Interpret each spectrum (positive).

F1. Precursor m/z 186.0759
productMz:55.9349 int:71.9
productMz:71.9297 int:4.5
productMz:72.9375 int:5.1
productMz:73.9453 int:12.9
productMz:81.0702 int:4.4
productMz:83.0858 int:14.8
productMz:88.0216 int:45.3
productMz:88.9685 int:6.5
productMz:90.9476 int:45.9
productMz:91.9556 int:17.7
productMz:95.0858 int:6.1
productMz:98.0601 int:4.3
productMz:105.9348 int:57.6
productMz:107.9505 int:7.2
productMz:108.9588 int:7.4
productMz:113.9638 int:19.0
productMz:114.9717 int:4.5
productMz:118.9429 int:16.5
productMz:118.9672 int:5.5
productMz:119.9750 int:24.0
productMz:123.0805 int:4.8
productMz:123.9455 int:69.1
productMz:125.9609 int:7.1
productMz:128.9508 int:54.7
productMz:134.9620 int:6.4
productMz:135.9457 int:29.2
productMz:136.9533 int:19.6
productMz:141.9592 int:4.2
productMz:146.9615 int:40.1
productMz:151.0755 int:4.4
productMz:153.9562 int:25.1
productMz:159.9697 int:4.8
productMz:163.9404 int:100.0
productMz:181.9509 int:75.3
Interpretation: Likely inorganic or metal-containing ion. Retention 44 s.

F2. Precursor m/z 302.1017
productMz:58.9207 int:3.0
productMz:84.9601 int:3.7
productMz:85.9245 int:3.5
productMz:102.0918 int:4.3
productMz:129.1669 int:3.2
productMz:186.0898 int:7.7
productMz:191.0916 int:3.4
productMz:214.0861 int:19.9 ion:C13H12NO2+ (C3H4O3 lost)
productMz:221.0595 int:17.4 ion:C15H9O2+ (CH7NO3 lost)
productMz:222.0618 int:5.7
productMz:223.0563 int:14.2
productMz:242.0810 int:14.6 ion:C14H12NO3+ (C2H4O2 lost)
productMz:249.1424 int:4.3
productMz:252.0651 int:3.6 ion:C15H10NO3+ (CH6O2 lost)
productMz:270.0742 int:5.1
productMz:284.0927 int:4.9 ion:C16H14NO4+ (H2O lost)
productMz:302.1018 int:100.0 ion:C16H16NO5+ (precursor)
Interpretation: Tentative composition C16H16NO5+. Retention 46 s.

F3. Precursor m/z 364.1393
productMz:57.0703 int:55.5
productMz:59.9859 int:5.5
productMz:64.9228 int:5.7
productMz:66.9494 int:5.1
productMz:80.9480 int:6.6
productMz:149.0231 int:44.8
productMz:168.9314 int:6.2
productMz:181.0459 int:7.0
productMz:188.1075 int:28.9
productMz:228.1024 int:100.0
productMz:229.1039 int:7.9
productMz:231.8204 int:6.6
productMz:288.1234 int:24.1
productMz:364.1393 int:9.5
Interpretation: Mass differences fit C6H8O6 to 188.1075. Tentative formulas, best first: C18H22NO7+ (63% of fragment height). Assuming C18H22NO7+: main product ions: 288.1234 C16H18NO4+, 228.1024 C14H14NO2+, 188.1075 C12H14NO+, 149.0231 C8H5O3+, 57.0703 C4H9+. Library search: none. Retention 47 s.

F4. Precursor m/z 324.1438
productMz:164.1071 int:44.1 ion:C10H14NO+
productMz:188.1071 int:5.4 ion:C12H14NO+
productMz:190.1230 int:4.5 ion:C12H16NO+
productMz:216.1021 int:15.9 ion:C13H14NO2+
productMz:234.1125 int:100.0 ion:C13H16NO3+ (C3H6O3 lost)
productMz:235.1160 int:6.8
productMz:262.1435 int:50.6 ion:C15H20NO3+ (CH2O3 lost)
productMz:280.1539 int:29.1 ion:C15H22NO4+ (CO2 lost)
productMz:324.1438 int:27.2 ion:C16H22NO6+ (precursor)
Interpretation: Tentative composition C16H22NO6+. Retention 47 s.

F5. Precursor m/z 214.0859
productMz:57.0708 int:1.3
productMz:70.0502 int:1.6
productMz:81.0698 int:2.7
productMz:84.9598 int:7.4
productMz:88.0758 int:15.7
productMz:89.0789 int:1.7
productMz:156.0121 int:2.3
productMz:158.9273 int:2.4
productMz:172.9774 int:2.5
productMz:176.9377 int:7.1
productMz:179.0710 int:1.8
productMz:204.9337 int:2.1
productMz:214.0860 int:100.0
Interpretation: Low-mass fragments fit 88.0758 C4H10NO+, 81.0698 C6H9+, 57.0708 C4H9+. No formula scored well. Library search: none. Retention 48 s.

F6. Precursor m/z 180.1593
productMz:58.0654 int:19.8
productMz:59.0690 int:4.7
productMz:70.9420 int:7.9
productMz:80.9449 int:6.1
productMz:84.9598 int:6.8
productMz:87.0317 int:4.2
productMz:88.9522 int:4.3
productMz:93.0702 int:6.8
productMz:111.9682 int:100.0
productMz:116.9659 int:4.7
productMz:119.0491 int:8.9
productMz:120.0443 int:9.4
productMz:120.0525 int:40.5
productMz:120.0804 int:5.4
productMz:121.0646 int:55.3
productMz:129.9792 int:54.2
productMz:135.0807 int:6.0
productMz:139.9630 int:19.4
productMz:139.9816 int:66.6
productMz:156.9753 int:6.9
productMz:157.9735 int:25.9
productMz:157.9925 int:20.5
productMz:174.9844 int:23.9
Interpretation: No formula scored well. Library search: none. Retention 49 s.

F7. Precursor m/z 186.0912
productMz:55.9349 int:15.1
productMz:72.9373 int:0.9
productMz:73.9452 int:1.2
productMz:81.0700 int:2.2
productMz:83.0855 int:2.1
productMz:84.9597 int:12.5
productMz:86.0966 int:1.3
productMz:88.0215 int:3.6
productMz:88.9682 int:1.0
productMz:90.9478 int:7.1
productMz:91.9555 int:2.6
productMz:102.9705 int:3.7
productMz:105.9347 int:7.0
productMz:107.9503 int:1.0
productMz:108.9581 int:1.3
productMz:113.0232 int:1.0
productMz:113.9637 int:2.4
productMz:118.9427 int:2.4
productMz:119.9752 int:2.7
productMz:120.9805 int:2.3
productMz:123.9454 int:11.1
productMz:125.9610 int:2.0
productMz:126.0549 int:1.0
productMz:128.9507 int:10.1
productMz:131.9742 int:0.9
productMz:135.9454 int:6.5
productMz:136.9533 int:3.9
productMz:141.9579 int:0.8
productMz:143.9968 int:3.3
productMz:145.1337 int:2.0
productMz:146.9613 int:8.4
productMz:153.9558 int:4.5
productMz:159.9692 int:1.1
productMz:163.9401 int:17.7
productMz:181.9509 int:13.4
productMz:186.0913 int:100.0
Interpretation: No formula scored well. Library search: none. Retention 49 s.

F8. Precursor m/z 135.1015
productMz:73.0651 int:100.0 ion:C4H9O+ (C2H6O2 lost)
productMz:89.0598 int:18.2 ion:C4H9O2+ (C2H6O lost)
productMz:91.0543 int:6.0
Interpretation: [M+H]+ of C6H14O3; a weak lead is 2-(2-Ethoxyethoxy)ethanol, CCOCCOCCO or something close to it. Likely class: Organooxygen compounds. Retention 50 s.
Candidates for C6H14O3 [M+H]+, with the chance of each: 2-(2-Ethoxyethoxy)ethanol, CCOCCOCCO 47%; something else 53%

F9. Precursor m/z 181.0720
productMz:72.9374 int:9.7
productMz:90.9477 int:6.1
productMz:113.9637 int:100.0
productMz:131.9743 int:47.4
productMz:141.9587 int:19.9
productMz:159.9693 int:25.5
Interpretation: Tentative composition C7H9N4O2+. This spectrum alone may not be enough to confirm it. Much of the strong signal is not assigned to this ion. Retention 51 s.

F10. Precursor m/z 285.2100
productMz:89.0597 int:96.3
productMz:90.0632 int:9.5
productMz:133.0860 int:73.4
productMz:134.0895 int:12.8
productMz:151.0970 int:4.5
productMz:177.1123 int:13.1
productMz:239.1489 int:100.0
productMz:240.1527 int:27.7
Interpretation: Likely formula C12H26O6 ([M+NH4]+, ion C12H30NO6+). The selected precursor is its M+1 isotope peak. Retention 57 s.

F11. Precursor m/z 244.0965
productMz:70.0655 int:26.7 ion:C4H8N+
productMz:71.0493 int:56.6 ion:C4H7O+
productMz:85.0648 int:27.6 ion:C5H9O+
productMz:98.0602 int:7.5 ion:C5H8NO+
productMz:111.8568 int:5.9
productMz:114.0549 int:39.3 ion:C5H8NO2+
productMz:120.0811 int:12.2 ion:C8H10N+
productMz:138.0918 int:10.6
productMz:154.0863 int:5.0
productMz:154.9311 int:5.5
productMz:156.1021 int:6.3
productMz:184.0968 int:94.1
productMz:185.0992 int:6.8
productMz:193.1290 int:5.8
productMz:198.1119 int:11.7
productMz:212.0707 int:94.0 ion:C13H10NO2+ (CH4O lost)
productMz:244.0963 int:100.0 ion:C14H14NO3+ (precursor)
Interpretation: Ion formula C14H14NO3+; adduct and structure open. Retention 63 s.
Candidates for C14H13NO3 [M+H]+, with the chance of each: methyl 2-(4-hydroxyanilino)benzoate, COC(=O)c1ccccc1Nc1ccc(O)cc1 10%; something else 90%

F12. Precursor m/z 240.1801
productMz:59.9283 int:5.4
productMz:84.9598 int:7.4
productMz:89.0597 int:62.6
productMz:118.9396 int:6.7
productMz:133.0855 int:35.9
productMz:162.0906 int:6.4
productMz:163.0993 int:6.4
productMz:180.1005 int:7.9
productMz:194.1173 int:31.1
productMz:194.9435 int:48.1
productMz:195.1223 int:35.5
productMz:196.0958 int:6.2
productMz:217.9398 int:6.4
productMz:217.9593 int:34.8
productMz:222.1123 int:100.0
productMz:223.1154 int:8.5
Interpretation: Tentative composition C10H26NO5+. A better scan would help confirm this. Much of the strong signal is not assigned to this ion. Retention 66 s.

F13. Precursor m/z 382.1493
productMz:58.0355 int:4.4
productMz:134.8540 int:4.7
productMz:136.9649 int:4.7
productMz:175.7877 int:4.4
productMz:217.7509 int:5.8
productMz:230.1169 int:25.5 ion:C14H16NO2+
productMz:267.1013 int:4.7 ion:C17H15O3+
productMz:274.1075 int:9.2 ion:C15H16NO4+
productMz:275.1118 int:4.9 ion:C12H19O7+
productMz:292.1175 int:100.0 ion:C15H18NO5+ (C3H6O3 lost)
productMz:293.1212 int:7.5
productMz:318.0977 int:26.8 ion:C16H16NO6+ (C2H8O2 lost)
productMz:336.1073 int:62.3 ion:C16H18NO7+ (C2H6O lost)
productMz:382.1520 int:45.0 ion:C18H24NO8+ (precursor)
Interpretation: Tentative composition C18H24NO8+. Retention 68 s.

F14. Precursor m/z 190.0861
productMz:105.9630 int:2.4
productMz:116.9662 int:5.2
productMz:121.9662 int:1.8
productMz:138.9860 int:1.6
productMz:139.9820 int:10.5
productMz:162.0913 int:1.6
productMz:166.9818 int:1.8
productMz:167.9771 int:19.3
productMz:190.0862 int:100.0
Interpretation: Likely inorganic or metal-containing ion. A better scan would help confirm this. Retention 71 s.

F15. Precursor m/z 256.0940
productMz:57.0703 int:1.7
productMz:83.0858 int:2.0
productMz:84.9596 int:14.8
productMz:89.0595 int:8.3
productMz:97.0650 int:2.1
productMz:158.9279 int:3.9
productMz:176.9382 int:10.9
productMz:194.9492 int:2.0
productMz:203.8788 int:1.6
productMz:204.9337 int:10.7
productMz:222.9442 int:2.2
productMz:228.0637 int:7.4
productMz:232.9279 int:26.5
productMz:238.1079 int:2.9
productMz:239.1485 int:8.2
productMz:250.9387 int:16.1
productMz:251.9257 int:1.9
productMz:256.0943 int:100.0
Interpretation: Likely inorganic or metal-containing ion. Retention 72 s.

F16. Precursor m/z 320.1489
productMz:54.0520 int:5.4
productMz:110.0617 int:6.4
productMz:189.1151 int:9.8
productMz:202.1226 int:100.0 ion:C13H16NO+
productMz:230.1177 int:41.5 ion:C14H16NO2+ (C3H6O3 lost)
productMz:244.1760 int:7.3
productMz:248.1287 int:11.0 ion:C14H18NO3+ (C3H4O2 lost)
productMz:248.8302 int:7.3
productMz:260.0204 int:6.9
productMz:276.1585 int:9.7 ion:C16H22NO3+ (CO2 lost)
productMz:320.1476 int:28.3 ion:C17H22NO5+ (precursor)
Interpretation: Tentative composition C17H22NO5+. Retention 73 s.
Candidates for C17H21NO5 [M+H]+, with the chance of each: CC1OC(=O)C(Cc2ccccc2)NC(=O)C(C(C)C)OC1=O (in silico) 12%; something else 88%

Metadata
Instrument: Q Exactive
Preparation in this study: Fecal samples (200 mg in 1 ml) extracted and analysed by C18 reversed-phase UHPLC on a Thermo Q Exactive in positive mode.
Run details: material: standard mix; run type: standard; method: C18 RP UHPLC positive, Q Exactive
Project: Neurogerm Core buffer-stored samples.
Tags: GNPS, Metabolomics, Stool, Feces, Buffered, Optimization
